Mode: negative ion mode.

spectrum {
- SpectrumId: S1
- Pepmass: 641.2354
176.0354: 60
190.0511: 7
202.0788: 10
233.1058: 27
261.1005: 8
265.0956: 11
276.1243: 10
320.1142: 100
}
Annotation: The ion at 320.1142 would be the monomer if this is a proton-bound dimer. Tentative formulas, best first: C32H37N2O12- (score 0.34, explains 100%).

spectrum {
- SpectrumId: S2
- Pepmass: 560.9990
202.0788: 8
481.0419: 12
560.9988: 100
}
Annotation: Likely formula C24H18O10S3 ([M-H]-, ion C24H17O10S3-). Likely class: Benzene and substituted derivatives. A better scan would help confirm this.
Peaks: 560.9988: C24H17O10S3- (precursor); 481.0419: C24H17O7S2- (loss of SO3)
Candidates for C24H18O10S3 [M-H]-, with the chance of each: O=S(=O)(O)c1ccc(Oc2ccc(S(=O)(=O)c3ccc(Oc4ccc(S(=O)(=O)O)cc4)cc3)cc2)cc1 (in silico): 15%; something else: 85%

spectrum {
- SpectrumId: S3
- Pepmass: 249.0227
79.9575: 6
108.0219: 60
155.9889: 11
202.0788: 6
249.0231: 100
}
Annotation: [M-H]- of C12H10O4S, probably Bisphenol S, O=S(=O)(c1ccc(O)cc1)c1ccc(O)cc1.
Peaks: 249.0231: C12H9O4S- (precursor); 155.9889: C6H4O3S-•; 108.0219: C6H4O2-•
Candidates for C12H10O4S [M-H]-, with the chance of each: Bisphenol S, O=S(=O)(c1ccc(O)cc1)c1ccc(O)cc1: 77%; 2,4 Bisphenol S, O=S(=O)(c1ccc(O)cc1)c1ccccc1O: 7%; something else: 16%

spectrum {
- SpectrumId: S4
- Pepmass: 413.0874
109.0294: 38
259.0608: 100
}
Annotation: Best ion formula, uncertain: C21H17O9-. This ion alone may not settle the call.
Peaks: 259.0608: C14H11O5-; 109.0294: C6H5O2-

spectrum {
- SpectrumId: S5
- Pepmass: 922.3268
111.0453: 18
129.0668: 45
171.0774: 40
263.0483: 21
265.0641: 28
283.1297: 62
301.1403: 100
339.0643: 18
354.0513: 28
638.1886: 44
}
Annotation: Small ions: 171.0774 C7H11N2O3-, 129.0668 C5H9N2O2-, 111.0453 C6H7O2-.

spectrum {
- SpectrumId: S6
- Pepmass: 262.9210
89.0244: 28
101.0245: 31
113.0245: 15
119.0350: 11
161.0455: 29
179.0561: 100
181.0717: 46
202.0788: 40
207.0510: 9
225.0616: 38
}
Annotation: Reads as inorganic or metal-containing ion. A better scan would help confirm this.

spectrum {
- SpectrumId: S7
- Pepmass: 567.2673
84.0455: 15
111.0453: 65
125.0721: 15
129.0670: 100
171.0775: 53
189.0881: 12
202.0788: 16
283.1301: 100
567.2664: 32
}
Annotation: The ion at 283.1301 would be the monomer if this is a proton-bound dimer. Tentative formulas, best first: C23H40FN4O11- (score 0.57, explains 100%); C26H39N4O10- (score 0.41, explains 100%). The first would be C23H41FN4O11 as [M-H]-. Assuming C23H40FN4O11-: main product ions: 283.1301 C13H19N2O5-, 189.0881 C7H13N2O4-, 171.0775 C7H11N2O3-, 129.0670 C5H9N2O2-, 125.0721 C6H9N2O-, 111.0453 C6H7O2-, 84.0455 C4H6NO-.

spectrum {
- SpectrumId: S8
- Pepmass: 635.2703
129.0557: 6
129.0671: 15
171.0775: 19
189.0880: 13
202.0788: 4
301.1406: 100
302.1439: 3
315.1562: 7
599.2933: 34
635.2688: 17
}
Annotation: Likely formula C27H44N4O11 ([M+Cl]-, ion C27H44ClN4O11-).
Peaks: 635.2688: C27H44ClN4O11- (precursor); 599.2933: C27H43N4O11- (loss of HCl); 315.1562: C14H23N2O6-; 301.1406: C13H21N2O6-; 189.0880: C7H13N2O4-; 171.0775: C7H11N2O3-; 129.0671: C5H9N2O2-; 129.0557: C6H9O3-
Candidates for C27H44N4O11 [M+Cl]-, with the chance of each: COC(=O)C(CCCN(O)C(=O)C=C(C)CCOC(=O)C(CCCN(O)C(=O)C=C(C)CCO)NC(C)=O)NC(C)=O (in silico): 19%; something else: 81%

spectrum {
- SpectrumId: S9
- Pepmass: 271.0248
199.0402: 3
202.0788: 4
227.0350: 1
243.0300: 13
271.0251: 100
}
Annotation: Likely formula C14H8O6 ([M-H]-, ion C14H7O6-).
Peaks: 271.0251: C14H7O6- (precursor); 243.0300: C13H7O5- (loss of CO); 227.0350: C13H7O4- (loss of CO2); 199.0402: C12H7O3- (loss of C2O3)
Candidates for C14H8O6 [M-H]-, with the chance of each: Quinalizarin, O=C1c2ccc(O)c(O)c2C(=O)c2c(O)ccc(O)c21: 30%; 1,4,5,8-tetrahydroxyanthraquinone, O=C1c2c(O)ccc(O)c2C(=O)c2c(O)ccc(O)c21: 5%; Canarione, Cc1cc(=O)c2c(O)c3c(cc2o1)C(=O)C(=O)C=C3O: 5%; 5,8-dihydroxy-2-methylbenzo[g]chromene-4,6,9-trione, Cc1cc(=O)c2c(O)c3c(cc2o1)C(=O)C(O)=CC3=O: 5%; something else: 55%

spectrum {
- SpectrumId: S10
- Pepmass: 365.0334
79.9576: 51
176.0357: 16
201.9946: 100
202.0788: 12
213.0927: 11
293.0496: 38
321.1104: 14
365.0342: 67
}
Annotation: Tentative formulas, best first: C16H13O8S- (score 0.87, explains 71%). Assuming C16H13O8S-: fragments: 293.0496 C14H13O5S-, 213.0927 C14H13O2-.

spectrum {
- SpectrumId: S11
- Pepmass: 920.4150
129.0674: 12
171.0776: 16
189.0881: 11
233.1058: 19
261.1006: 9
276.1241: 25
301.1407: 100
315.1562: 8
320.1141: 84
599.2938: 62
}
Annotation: Small ions: 171.0776 C7H11N2O3-, 129.0674 C5H9N2O2-.

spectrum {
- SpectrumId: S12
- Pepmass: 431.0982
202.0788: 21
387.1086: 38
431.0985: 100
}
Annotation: Likely formula C21H20O10 ([M-H]-, ion C21H19O10-).
Peaks: 431.0985: C21H19O10- (precursor); 387.1086: C20H19O8- (loss of CO2)

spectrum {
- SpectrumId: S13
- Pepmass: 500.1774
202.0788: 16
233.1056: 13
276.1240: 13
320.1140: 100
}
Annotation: Best ion formula, uncertain: C22H30NO12-.
Peaks: 320.1140: C16H18NO6-; 276.1240: C15H18NO4-; 233.1056: C13H15NO3-•

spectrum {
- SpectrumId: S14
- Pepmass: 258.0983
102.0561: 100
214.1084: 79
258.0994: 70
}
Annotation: Likely formula C11H17NO6 ([M-H]-, ion C11H16NO6-).
Peaks: 258.0994: C11H16NO6- (precursor); 214.1084: C10H16NO4- (loss of CO2); 102.0561: C4H8NO2-

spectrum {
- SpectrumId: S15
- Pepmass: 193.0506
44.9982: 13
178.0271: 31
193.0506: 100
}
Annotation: Likely formula C10H10O4 ([M-H]-, ion C10H9O4-).
Peaks: 193.0506: C10H9O4- (precursor); 178.0271: C9H6O4-•; 44.9982: CHO2-
